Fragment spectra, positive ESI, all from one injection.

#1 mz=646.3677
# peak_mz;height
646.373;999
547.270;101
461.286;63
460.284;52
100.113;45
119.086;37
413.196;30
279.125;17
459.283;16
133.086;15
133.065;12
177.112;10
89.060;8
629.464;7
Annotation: Small ions: 119.086 C9H11+, 100.113 C6H14N+, 89.060 C4H9O2+. RT 87 s.

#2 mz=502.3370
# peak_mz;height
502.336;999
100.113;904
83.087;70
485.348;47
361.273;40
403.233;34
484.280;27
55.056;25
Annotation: Ion formula probably C26H48NO8+. This spectrum alone may not be enough to confirm it. Estimated probability 0.54. RT 87 s.

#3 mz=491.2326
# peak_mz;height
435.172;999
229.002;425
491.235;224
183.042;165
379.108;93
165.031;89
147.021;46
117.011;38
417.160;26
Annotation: Precursor loses C4H8 to 435.172. Ion formula probably C23H41O7P2+. Class: Benzene and substituted derivatives. Estimated probability 0.59. RT 109 s.

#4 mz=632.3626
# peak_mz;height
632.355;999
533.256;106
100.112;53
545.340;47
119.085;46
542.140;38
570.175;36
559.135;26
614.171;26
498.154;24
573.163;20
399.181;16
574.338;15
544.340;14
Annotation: Small ions: 119.085 C9H11+, 100.112 C6H14N+. RT 79 s.

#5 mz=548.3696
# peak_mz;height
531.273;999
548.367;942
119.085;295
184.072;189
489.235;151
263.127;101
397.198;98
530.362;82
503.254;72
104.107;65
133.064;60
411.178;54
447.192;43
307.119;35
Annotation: Small ions: 119.085 C9H11+, 104.107 C5H14NO+. RT 117 s.

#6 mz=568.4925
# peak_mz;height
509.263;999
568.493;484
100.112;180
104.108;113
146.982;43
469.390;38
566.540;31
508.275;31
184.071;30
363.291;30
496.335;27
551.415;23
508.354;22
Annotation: Small ions: 104.108 C5H14NO+, 100.112 C6H14N+. RT 92 s.

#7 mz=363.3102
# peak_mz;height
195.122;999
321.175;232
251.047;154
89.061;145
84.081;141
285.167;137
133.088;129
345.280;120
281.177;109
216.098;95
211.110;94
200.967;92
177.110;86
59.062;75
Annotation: Small ions: 89.061 C4H9O2+, 84.081 C5H10N+. RT 103 s.

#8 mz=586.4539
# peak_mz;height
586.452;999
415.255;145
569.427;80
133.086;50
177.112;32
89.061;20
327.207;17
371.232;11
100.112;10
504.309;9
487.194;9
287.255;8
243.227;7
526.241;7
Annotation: Precursor loses NH3 to 569.427. Tentatively CCCCCCCCCCCOCCOCCOCCOCCOCCOCCOCCOCCOCCO or a related isomer (C29H60O10, [M+NH4]+). Class: Organooxygen compounds. Estimated probability 0.50. RT 78 s.
Ranked candidates for C29H60O10 [M+NH4]+: CCCCCCCCCCCOCCOCCOCCOCCOCCOCCOCCOCCOCCO 0.24; CCCCCCCCCC(C)OCCOCCOCCOCCOCCOCCOCCOCCOCCO (in silico) 0.05; other 0.71

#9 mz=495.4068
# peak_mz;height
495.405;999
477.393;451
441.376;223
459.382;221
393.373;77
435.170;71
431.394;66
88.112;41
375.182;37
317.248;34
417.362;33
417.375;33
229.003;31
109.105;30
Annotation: Precursor loses 3 H2O to 441.376. Ion formula probably C30H55O5+. A better scan would help confirm this. Estimated probability 0.85. RT 106 s.

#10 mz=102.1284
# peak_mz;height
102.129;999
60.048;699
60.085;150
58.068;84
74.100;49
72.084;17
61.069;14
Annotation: Ion formula probably C6H16N+. RT 118 s.

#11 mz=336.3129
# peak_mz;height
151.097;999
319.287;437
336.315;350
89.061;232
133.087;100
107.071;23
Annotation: Precursor loses NH3 to 319.287. Tentatively Triethylene Glycol Monododecyl Ether, CCCCCCCCCCCCOCCOCCOCCO or a related isomer (C18H38O4, [M+NH4]+). A better scan would help confirm this. Estimated probability 0.60. RT 108 s.
Ranked candidates for C18H38O4 [M+NH4]+: Triethylene Glycol Monododecyl Ether, CCCCCCCCCCCCOCCOCCOCCO 0.49; other 0.51

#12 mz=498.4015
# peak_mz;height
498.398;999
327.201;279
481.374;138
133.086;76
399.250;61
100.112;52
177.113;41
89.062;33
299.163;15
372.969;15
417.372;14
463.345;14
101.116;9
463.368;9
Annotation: Precursor loses NH3 to 481.374. C25H56NO8+; most likely C25H52O8 as [M+NH4]+. No structure assigned. Class: Organooxygen compounds. Estimated probability 0.75. RT 78 s.
Ranked candidates for C25H52O8 [M+NH4]+: CCCCCCCCCC(C)OCCOCCOCCOCCOCCOCCOCCO (in silico) 0.13; CCCCCCCCCCCOCCOCCOCCOCCOCCOCCOCCO 0.12; other 0.75

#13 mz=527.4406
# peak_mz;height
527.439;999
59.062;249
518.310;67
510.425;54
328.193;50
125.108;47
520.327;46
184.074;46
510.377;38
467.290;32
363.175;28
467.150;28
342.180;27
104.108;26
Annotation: Small ions: 125.108 C7H13N2+, 104.108 C5H14NO+. RT 91 s.

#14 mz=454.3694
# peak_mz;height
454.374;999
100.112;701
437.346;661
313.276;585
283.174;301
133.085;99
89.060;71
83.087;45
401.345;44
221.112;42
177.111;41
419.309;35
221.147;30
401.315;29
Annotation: Small ions: 100.112 C6H14N+, 89.060 C4H9O2+, 83.087 C6H11+. RT 87 s.

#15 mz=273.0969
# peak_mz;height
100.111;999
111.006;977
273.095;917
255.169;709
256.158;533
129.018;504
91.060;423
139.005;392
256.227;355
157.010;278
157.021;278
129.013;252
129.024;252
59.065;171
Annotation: Ion formula probably C12H17O7+. A better scan would help confirm this. RT 88 s.

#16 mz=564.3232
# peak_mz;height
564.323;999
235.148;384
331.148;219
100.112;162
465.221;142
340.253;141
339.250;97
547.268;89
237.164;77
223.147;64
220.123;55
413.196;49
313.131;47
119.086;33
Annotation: Small ions: 119.086 C9H11+, 100.112 C6H14N+. RT 109 s.

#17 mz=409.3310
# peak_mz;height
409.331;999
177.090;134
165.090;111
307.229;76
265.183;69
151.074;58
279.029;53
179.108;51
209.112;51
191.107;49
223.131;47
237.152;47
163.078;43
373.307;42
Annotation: Ion formula probably C25H45O4+. A better scan would help confirm this. RT 116 s.

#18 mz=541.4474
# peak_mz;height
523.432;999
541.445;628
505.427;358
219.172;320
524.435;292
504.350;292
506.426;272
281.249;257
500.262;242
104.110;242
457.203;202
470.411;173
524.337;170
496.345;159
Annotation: Precursor loses 2 H2O to 505.427. Ion formula probably C32H61O6+. A better scan would help confirm this. RT 103 s.

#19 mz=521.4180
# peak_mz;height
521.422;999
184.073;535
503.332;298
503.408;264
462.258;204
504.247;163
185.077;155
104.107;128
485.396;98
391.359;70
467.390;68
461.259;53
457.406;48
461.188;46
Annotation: Precursor loses H2O to 503.408, 2 H2O to 485.396. Small ions: 104.107 C5H14NO+. Possible markers: 104.107 (choline). RT 94 s.

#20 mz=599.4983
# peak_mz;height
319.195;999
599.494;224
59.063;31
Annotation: Ion formula probably C34H67N2O6+. Another ion of the same compound would help confirm this. RT 110 s.

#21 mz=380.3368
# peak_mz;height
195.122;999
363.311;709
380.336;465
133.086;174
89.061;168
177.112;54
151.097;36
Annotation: Precursor loses NH3 to 363.311. Likely 3,6,9,12-Tetraoxatetracosan-1-ol, CCCCCCCCCCCCOCCOCCOCCOCCO or a close isomer (C20H42O5, [M+NH4]+). Estimated probability 0.79. RT 103 s.
Ranked candidates for C20H42O5 [M+NH4]+: 3,6,9,12-Tetraoxatetracosan-1-ol, CCCCCCCCCCCCOCCOCCOCCOCCO 0.79; 2-[2-[2-[2-(3-methylundecoxy)ethoxy]ethoxy]ethoxy]ethanol, CCCCCCCCC(C)CCOCCOCCOCCOCCO 0.04; other 0.17

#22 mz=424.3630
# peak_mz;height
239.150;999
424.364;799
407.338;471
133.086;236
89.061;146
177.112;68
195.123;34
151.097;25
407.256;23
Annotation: Precursor loses NH3 to 407.338. Likely Laureth-5, CCCCCCCCCCCCOCCOCCOCCOCCOCCO or a close isomer (C22H46O6, [M+NH4]+). Class: Organooxygen compounds. Estimated probability 0.78. RT 101 s.
Ranked candidates for C22H46O6 [M+NH4]+: Laureth-5, CCCCCCCCCCCCOCCOCCOCCOCCOCCO 0.78; CCCCCCCCCCC(C)OCCOCCOCCOCCOCCO 0.04; other 0.18

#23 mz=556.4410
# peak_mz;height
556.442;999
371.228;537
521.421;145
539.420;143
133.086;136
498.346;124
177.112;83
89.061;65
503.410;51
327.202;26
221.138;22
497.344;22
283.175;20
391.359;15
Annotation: Tentatively Octaethylene glycol monododecyl ether, CCCCCCCCCCCCOCCOCCOCCOCCOCCOCCOCCOCCO or a related isomer (C28H58O9, [M+NH4]+). Class: Organooxygen compounds. Estimated probability 0.60. RT 94 s.
Ranked candidates for C28H58O9 [M+NH4]+: Octaethylene glycol monododecyl ether, CCCCCCCCCCCCOCCOCCOCCOCCOCCOCCOCCOCCO 0.60; CCCCCCCCCCC(C)OCCOCCOCCOCCOCCOCCOCCOCCO (in silico) 0.03; other 0.37

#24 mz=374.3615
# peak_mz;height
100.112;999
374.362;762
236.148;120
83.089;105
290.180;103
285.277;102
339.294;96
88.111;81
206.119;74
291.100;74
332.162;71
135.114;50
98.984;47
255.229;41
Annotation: Ion formula probably C22H48NO3+. A better scan would help confirm this. Estimated probability 0.82. RT 113 s.
Ranked candidates for C22H44O3 [M+NH4]+: Methyl 21-hydroxyheneicosanoate, COC(=O)CCCCCCCCCCCCCCCCCCCCO 0.09; 22-hydroxydocosanoate, O=C(O)CCCCCCCCCCCCCCCCCCCCCO 0.06; other 0.85

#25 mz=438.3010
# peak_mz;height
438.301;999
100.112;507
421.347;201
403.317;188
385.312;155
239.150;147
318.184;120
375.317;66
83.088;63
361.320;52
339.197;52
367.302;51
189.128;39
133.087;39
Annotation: Small ions: 133.087 C6H13O3+, 100.112 C6H14N+. RT 88 s.

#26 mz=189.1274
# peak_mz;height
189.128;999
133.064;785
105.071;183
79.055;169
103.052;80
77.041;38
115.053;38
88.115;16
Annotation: Precursor loses C4H8 to 133.064. C13H17O+; most likely C13H16O as [M+H]+. No structure assigned. A better scan would help confirm this. Estimated probability 0.78. RT 93 s.

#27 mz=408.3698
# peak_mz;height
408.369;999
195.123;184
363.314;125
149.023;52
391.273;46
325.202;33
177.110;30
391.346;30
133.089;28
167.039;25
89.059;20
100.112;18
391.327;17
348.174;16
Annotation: Precursor loses C2H7N to 363.314. Ion formula probably C22H50NO5+. A better scan would help confirm this. RT 105 s.

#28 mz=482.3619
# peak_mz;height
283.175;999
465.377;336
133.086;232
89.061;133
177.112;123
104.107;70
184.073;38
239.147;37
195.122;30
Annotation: Ion formula probably C24H53NO6P+. RT 116 s.

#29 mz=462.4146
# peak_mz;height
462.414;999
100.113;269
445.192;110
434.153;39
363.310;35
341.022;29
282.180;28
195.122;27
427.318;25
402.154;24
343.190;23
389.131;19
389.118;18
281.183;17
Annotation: Small ions: 100.113 C6H14N+. RT 103 s.

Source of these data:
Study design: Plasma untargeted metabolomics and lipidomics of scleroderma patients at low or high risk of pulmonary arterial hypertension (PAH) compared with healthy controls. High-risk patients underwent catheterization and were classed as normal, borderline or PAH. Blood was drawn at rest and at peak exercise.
Run type: pooled QC
Method: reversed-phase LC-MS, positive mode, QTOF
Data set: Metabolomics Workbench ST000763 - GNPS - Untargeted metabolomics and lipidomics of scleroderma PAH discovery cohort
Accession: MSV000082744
